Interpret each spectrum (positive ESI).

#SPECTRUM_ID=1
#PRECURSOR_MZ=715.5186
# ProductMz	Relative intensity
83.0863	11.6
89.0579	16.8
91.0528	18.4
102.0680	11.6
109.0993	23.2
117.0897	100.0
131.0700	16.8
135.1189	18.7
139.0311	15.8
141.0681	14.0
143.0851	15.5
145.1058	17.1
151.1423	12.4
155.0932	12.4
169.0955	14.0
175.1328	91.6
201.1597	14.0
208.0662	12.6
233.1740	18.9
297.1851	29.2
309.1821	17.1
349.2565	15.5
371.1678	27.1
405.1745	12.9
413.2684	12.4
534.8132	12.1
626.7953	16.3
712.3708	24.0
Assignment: Ion formula probably C36H75O13+. Elutes at 253 s.

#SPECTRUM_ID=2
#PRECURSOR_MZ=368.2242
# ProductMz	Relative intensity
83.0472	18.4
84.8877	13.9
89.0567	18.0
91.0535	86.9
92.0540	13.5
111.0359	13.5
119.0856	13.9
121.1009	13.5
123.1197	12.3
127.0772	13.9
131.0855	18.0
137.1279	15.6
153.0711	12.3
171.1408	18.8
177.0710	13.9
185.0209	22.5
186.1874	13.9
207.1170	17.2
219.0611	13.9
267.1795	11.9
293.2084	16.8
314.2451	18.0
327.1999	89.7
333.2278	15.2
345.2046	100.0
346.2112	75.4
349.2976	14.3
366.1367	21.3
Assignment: By mass alone: 121.1009 C9H13+, 91.0535 C7H7+. Elutes at 253 s.

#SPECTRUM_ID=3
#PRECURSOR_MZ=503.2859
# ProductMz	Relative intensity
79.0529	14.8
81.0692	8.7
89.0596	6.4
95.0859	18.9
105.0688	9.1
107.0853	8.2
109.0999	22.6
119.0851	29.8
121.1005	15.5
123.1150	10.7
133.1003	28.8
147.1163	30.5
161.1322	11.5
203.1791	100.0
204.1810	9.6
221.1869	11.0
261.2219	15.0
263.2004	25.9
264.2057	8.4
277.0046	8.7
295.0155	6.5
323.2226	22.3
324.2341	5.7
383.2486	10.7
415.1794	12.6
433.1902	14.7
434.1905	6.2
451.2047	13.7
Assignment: Precursor loses C6H12O6 to 323.2226. By mass alone: 147.1163 C11H15+, 133.1003 C10H13+, 121.1005 C9H13+, 119.0851 C9H11+, 107.0853 C8H11+, 105.0688 C8H9+, 89.0596 C4H9O2+, 81.0692 C6H9+. Elutes at 272 s.

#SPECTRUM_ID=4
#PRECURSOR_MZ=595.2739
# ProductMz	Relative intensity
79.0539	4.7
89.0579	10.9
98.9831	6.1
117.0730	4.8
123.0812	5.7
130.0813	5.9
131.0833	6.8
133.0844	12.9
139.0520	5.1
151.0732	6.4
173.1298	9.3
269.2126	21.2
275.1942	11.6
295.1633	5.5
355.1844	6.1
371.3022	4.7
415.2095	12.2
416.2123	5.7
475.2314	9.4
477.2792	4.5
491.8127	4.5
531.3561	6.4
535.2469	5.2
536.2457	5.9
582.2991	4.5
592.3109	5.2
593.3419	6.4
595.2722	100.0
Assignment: Ion formula probably C28H44NaO12+. This scan alone may not settle the call. Elutes at 252 s.

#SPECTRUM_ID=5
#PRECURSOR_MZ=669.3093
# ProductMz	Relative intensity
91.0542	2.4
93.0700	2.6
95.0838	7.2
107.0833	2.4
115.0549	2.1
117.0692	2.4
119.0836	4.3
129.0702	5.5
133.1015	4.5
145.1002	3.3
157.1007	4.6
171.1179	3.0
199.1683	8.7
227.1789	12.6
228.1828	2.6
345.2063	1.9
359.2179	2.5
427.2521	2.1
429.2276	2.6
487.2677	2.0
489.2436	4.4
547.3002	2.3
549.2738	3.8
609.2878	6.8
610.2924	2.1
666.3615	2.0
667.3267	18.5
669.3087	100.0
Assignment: Ion formula probably C31H50NaO14+. This scan alone may not settle the call. Elutes at 266 s.

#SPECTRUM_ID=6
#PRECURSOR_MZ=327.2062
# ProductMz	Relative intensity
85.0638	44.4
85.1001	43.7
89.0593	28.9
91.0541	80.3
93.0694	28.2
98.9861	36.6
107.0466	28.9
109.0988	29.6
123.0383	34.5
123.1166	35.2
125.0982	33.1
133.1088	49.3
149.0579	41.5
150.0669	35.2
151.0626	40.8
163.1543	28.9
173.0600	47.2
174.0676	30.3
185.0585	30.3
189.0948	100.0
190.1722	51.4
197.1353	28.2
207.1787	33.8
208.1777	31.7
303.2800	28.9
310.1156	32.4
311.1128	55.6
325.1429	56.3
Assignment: Ion formula probably C20H27N2O2+. Elutes at 251 s.

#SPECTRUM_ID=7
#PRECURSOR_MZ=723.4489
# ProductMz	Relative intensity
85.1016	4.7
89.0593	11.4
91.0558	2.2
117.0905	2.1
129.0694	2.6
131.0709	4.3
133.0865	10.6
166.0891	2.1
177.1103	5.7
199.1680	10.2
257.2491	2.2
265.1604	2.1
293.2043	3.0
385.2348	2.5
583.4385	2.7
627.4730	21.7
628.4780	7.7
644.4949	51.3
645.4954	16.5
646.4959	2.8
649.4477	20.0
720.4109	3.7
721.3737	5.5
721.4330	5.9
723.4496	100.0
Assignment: Ion formula probably C34H68NaO14+. This ion alone may not settle the call. Elutes at 266 s.

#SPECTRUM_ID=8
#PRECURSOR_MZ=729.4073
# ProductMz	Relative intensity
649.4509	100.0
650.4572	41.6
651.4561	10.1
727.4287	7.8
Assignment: Ion formula probably C32H66NaO14S+. This ion alone may not settle the call. Elutes at 268 s.

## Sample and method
Organism: Homo sapiens
Mass spectrometer: maXis
Method: maXis QTOF LC-MS
Data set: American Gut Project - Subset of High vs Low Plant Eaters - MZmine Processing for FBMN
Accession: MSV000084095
